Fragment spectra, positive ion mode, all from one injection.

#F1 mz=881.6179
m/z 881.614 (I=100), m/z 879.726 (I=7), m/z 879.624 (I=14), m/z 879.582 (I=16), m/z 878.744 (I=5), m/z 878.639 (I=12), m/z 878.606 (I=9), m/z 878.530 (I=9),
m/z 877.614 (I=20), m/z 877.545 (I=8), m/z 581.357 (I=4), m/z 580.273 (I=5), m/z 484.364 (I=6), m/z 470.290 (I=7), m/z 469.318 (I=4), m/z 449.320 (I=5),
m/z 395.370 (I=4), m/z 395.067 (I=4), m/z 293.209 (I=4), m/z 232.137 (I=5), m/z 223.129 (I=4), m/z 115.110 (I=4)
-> Ion formula probably C44H90NaO15+. Another ion of the same compound would help confirm this. It comes off at 335 s.

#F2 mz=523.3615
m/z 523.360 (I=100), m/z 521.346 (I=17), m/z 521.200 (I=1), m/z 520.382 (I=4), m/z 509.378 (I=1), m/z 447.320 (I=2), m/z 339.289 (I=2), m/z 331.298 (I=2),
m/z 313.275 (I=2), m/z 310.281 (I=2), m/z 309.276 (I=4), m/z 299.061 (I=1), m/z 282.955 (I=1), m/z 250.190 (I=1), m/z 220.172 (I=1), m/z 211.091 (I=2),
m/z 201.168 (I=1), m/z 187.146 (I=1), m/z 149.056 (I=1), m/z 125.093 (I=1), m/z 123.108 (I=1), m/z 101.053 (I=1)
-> Ion formula probably C28H52NaO7+. A better scan would help confirm this. It comes off at 332 s.

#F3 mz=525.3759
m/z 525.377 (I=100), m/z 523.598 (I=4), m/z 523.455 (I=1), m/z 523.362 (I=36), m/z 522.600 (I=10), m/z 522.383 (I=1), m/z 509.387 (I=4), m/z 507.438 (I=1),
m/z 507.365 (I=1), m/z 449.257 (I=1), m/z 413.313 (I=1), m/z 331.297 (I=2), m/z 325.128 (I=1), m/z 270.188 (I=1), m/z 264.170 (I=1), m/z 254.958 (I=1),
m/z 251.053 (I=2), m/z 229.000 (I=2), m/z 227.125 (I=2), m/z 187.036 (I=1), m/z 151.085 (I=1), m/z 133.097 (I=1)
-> Ion formula probably C28H54NaO7+. A better scan would help confirm this. It comes off at 333 s.

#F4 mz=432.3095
m/z 432.311 (I=11) C26H42NO4+ precursor, m/z 388.287 (I=8) C24H38NO3+ loss of C2H4O, m/z 294.174 (I=22), m/z 281.106 (I=17), m/z 276.192 (I=9) C17H26NO2+ loss of C9H16O2, m/z 276.158 (I=10) C16H22NO3+ loss of C10H20O, m/z 268.094 (I=8), m/z 267.091 (I=17),
m/z 258.148 (I=8) C16H20NO2+ loss of C10H22O2, m/z 251.148 (I=13), m/z 250.144 (I=100) C14H20NO3+ loss of C12H22O, m/z 232.132 (I=39) C14H18NO2+, m/z 229.002 (I=19), m/z 214.988 (I=10), m/z 213.007 (I=33), m/z 204.139 (I=8) C13H18NO+,
m/z 198.992 (I=10), m/z 197.011 (I=18), m/z 140.113 (I=9), m/z 139.108 (I=38), m/z 138.053 (I=62) C7H8NO2+, m/z 120.041 (I=25)
-> Ion formula probably C26H42NO4+. A better scan would help confirm this. (p = 0.79). It comes off at 338 s.

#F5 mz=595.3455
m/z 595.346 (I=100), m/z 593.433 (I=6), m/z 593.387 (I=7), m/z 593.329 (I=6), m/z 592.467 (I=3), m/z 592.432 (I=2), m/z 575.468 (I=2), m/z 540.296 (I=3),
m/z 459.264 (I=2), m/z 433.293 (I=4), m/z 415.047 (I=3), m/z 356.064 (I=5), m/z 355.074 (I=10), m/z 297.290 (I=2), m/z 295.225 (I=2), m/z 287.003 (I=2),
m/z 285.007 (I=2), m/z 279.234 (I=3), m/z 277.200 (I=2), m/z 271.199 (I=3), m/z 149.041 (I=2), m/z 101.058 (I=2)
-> Ion formula probably C30H52NaO10+. Another ion of the same compound would help confirm this. It comes off at 337 s.

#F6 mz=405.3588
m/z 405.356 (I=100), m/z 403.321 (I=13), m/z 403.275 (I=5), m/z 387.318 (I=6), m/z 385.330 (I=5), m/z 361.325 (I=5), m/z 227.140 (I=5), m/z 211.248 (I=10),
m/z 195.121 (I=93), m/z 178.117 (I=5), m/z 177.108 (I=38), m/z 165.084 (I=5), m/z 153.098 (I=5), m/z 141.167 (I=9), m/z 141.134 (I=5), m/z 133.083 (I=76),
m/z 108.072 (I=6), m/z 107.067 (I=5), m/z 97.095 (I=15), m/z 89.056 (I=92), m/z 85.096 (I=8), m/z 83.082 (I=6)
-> Ion formula C23H49O5+; adduct and structure open. A better scan would help confirm this. Much of the strong signal is not assigned to this ion. It comes off at 332 s.

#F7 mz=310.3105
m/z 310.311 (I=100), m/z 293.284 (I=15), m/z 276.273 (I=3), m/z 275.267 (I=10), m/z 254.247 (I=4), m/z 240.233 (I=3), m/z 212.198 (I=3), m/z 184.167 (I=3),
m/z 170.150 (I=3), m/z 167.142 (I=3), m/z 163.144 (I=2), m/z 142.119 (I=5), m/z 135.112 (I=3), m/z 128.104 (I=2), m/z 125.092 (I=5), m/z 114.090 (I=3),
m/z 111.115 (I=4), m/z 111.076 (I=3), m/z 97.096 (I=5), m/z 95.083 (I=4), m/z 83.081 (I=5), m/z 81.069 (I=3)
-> A weak lead: FA 20:1 amide, C20H39NO, [M+H]+. It comes off at 334 s.

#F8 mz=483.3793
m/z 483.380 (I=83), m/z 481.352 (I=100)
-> Ion formula probably C30H52NaO3+. A better scan would help confirm this. It comes off at 333 s.

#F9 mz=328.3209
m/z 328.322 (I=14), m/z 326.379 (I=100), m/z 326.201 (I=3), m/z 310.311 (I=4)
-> Ion formula probably C20H42NO2+. Much of the strong signal is not assigned to this ion. It comes off at 336 s.

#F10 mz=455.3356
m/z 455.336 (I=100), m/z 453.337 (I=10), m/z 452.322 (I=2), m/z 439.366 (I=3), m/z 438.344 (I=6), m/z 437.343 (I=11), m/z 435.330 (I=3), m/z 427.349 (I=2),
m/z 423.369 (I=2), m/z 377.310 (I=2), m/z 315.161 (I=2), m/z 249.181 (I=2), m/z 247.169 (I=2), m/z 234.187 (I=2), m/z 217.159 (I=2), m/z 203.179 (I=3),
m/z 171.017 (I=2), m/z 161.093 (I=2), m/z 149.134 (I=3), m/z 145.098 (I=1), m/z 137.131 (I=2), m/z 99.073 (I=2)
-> Mass differences fit HF to 435.330. Formula: undetermined. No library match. It comes off at 329 s.

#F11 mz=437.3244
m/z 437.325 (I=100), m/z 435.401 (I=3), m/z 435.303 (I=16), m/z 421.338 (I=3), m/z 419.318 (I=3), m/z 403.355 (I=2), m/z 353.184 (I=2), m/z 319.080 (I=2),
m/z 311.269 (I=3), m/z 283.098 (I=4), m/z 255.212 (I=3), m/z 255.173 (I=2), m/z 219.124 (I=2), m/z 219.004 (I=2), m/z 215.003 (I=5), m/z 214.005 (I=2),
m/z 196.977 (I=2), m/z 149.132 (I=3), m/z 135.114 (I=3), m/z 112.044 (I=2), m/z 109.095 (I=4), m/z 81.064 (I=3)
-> Ion formula probably C24H46NaO5+. Another ion of the same compound would help confirm this. It comes off at 334 s.

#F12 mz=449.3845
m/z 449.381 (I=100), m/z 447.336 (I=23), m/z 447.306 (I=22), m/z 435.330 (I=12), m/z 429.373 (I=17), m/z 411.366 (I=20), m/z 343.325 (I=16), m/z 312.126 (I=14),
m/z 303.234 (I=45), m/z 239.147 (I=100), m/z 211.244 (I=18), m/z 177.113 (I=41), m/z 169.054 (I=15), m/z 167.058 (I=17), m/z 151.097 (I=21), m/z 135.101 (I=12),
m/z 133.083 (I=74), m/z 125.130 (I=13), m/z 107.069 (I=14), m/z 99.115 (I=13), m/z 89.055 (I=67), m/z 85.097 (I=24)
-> Ion C25H53O6+, likely [M+H]+ of C25H52O6; structure open. It comes off at 332 s.

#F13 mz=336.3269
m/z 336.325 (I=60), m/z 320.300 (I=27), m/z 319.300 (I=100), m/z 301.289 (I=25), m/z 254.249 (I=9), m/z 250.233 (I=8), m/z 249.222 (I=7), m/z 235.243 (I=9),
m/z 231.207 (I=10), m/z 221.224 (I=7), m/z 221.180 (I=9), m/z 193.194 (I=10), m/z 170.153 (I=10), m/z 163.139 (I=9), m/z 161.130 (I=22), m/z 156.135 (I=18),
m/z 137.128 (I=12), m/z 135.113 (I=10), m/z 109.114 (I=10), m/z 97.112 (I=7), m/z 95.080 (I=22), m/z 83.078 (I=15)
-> Ion formula probably C22H42NO+. It comes off at 339 s.

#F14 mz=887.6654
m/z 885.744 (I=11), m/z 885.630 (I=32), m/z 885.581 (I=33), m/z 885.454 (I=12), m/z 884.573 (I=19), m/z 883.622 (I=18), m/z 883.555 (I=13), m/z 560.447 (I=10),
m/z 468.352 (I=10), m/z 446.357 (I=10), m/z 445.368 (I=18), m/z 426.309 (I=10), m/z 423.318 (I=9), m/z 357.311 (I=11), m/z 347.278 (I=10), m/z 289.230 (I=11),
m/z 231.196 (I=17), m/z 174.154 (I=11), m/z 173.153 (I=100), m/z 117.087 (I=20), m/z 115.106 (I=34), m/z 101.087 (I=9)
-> Ion formula probably C46H95O15+. A better scan would help confirm this. It comes off at 336 s.

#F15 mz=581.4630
m/z 581.464 (I=100) C31H65O9+ precursor, m/z 579.654 (I=9), m/z 579.392 (I=51), m/z 578.663 (I=9), m/z 578.436 (I=12), m/z 578.374 (I=15), m/z 537.440 (I=12), m/z 372.226 (I=33),
m/z 371.229 (I=53) C16H35O9+, m/z 343.319 (I=31) C21H43O3+, m/z 299.296 (I=16) C19H39O2+, m/z 255.265 (I=17) C17H35O+, m/z 221.138 (I=10), m/z 178.118 (I=17), m/z 177.111 (I=49), m/z 141.160 (I=11),
m/z 133.084 (I=98), m/z 127.148 (I=14) C9H19+, m/z 111.112 (I=8), m/z 99.113 (I=10), m/z 97.097 (I=13), m/z 89.055 (I=87)
-> Ion C31H65O9+, likely [M+H]+ of C31H64O9; structure open. (p = 0.90). It comes off at 329 s.
Chance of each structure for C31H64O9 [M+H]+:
- CCCCCCCCCCCCCCCOCCOCCOCCOCCOCCOCCOCCOCCO (28%)
- other (72%)

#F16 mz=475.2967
m/z 475.299 (I=17) C28H44O4P+ precursor, m/z 473.369 (I=12), m/z 472.356 (I=8), m/z 459.380 (I=6), m/z 457.363 (I=8), m/z 441.312 (I=5), m/z 433.301 (I=10), m/z 420.237 (I=13),
m/z 419.232 (I=42) C24H36O4P+ loss of C4H8, m/z 391.314 (I=5), m/z 364.176 (I=22), m/z 363.171 (I=100) C20H28O4P+ loss of C8H16, m/z 324.329 (I=5), m/z 308.113 (I=10), m/z 307.106 (I=34) C16H20O4P+ loss of C12H24, m/z 251.197 (I=5),
m/z 251.043 (I=26) C12H12O4P+, m/z 239.103 (I=9), m/z 233.118 (I=5), m/z 194.043 (I=10), m/z 171.015 (I=15), m/z 142.125 (I=6)
-> [M+H]+ of C28H43O4P; best candidate, uncertain: bis(2,4-ditert-butylphenyl) hydrogen phosphate, CC(C)(C)c1ccc(OP(=O)(O)Oc2ccc(C(C)(C)C)cc2C(C)(C)C)c(C(C)(C)C)c1. (p = 0.52). It comes off at 338 s.
Chance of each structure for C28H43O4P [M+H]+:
- bis(2,4-ditert-butylphenyl) hydrogen phosphate, CC(C)(C)c1ccc(OP(=O)(O)Oc2ccc(C(C)(C)C)cc2C(C)(C)C)c(C(C)(C)C)c1 (52%)
- bis(3,5-ditert-butylphenyl) hydrogen phosphate, CC(C)(C)c1cc(OP(=O)(O)Oc2cc(C(C)(C)C)cc(C(C)(C)C)c2)cc(C(C)(C)C)c1 (4%)
- other (44%)

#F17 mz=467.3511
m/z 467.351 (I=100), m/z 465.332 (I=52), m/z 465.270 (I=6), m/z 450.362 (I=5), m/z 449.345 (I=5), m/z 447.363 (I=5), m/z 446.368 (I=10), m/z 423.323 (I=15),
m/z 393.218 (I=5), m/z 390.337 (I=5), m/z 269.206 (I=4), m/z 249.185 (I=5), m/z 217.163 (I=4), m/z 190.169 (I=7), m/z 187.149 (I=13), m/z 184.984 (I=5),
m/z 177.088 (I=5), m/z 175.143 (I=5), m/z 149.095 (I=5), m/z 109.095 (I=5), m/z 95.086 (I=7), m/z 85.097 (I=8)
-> Ion formula probably C31H47O3+. A better scan would help confirm this. It comes off at 337 s.

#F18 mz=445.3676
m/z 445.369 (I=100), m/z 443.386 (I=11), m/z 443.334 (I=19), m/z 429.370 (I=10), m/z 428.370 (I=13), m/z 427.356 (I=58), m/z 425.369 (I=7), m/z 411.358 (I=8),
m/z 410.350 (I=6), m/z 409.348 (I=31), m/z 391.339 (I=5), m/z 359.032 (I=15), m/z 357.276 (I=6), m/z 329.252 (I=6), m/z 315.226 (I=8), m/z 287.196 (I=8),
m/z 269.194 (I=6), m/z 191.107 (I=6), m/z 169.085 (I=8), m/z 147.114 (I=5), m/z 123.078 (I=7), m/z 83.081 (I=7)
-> Ion formula probably C29H49O3+. It comes off at 336 s.

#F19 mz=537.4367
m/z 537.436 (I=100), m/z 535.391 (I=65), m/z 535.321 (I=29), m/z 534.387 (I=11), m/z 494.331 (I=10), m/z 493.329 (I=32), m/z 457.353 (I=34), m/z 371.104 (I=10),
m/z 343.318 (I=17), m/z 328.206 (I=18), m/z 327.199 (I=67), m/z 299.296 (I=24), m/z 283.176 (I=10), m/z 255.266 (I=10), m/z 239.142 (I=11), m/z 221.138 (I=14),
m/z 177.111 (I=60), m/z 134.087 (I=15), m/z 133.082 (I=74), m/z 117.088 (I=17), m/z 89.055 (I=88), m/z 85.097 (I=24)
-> Ion formula C29H61O8+; adduct and structure open. A better scan would help confirm this. It comes off at 330 s.

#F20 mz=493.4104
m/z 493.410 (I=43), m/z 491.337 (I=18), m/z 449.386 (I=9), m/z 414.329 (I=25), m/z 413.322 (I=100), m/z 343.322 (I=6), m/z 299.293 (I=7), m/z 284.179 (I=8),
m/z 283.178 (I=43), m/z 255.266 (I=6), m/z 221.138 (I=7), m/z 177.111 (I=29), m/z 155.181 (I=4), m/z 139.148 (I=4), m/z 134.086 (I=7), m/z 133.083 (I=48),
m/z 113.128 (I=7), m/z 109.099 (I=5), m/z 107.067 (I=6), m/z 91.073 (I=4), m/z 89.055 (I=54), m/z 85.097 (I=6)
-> Ion formula C27H57O7+; adduct and structure open. A better scan would help confirm this. It comes off at 331 s.

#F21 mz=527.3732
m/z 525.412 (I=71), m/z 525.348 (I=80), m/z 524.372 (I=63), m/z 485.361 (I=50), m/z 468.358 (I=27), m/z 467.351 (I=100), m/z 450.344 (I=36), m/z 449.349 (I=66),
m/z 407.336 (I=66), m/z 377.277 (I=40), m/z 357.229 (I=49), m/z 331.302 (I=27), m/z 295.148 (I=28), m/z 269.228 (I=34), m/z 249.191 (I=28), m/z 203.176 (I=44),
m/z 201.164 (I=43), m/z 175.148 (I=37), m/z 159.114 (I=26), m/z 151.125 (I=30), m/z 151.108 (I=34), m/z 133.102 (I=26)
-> Mass differences fit C2H2O to 485.361, C2H4O2 to 467.351. Formula: undetermined. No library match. It comes off at 337 s.

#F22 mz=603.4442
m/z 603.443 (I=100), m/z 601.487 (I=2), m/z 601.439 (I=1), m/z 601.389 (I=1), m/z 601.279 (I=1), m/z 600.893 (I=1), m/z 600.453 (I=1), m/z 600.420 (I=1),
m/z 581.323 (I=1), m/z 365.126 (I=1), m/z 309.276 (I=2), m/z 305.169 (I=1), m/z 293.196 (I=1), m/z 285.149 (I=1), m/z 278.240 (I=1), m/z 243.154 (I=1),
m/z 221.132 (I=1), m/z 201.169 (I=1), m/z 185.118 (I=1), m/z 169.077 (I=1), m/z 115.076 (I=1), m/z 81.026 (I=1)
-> Ion formula C31H64NaO9+; adduct and structure open. Another ion of the same compound would help confirm this. It comes off at 330 s.

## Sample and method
Sample origin: Homo sapiens
Instrument: maXis
Study: DrugMetabolism
Accession: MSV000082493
